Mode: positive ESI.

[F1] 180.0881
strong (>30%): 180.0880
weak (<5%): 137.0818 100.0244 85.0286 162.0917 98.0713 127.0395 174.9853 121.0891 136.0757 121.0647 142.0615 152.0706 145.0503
Precursor loses H2O + NH3 to 145.0503, HNCO to 137.0818. By mass alone: 152.0706 C8H10NO2+, 137.0818 C6H9N4+, 136.0757 C8H10NO+, 121.0647 C8H9O+, 98.0713 C4H8N3+. Often a marker: 136.0757 (tyrosine immonium); isomers are possible. Eluted at 0.9 min.

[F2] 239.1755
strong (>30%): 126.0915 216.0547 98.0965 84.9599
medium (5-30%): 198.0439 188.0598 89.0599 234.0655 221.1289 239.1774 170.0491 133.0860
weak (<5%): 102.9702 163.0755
Composition C13H23N2O2+; not identified further. Much of the strong signal is not assigned to this ion. Eluted at 2.7 min.

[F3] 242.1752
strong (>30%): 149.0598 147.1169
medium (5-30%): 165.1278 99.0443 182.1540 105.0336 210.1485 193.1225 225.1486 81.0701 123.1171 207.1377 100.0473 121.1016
Ion C13H24NO3+, likely [M+H]+ of C13H23NO3; structure open. Estimated probability 0.88. Eluted at 7.8 min.

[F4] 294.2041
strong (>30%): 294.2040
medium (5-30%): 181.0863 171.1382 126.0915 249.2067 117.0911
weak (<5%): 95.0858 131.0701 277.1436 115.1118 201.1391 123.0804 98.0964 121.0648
Composition C15H29NNaO3+; not identified further. Another ion of the same compound would help confirm this. Estimated probability 0.98. Eluted at 8.1 min.

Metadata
Source given for the study: environmental samples
Instrument: Q Exactive
Material: reef water dissolved organic matter
Setting: coral reef
Data set: Moorea2021 Diel PearlJam Recharge
MassIVE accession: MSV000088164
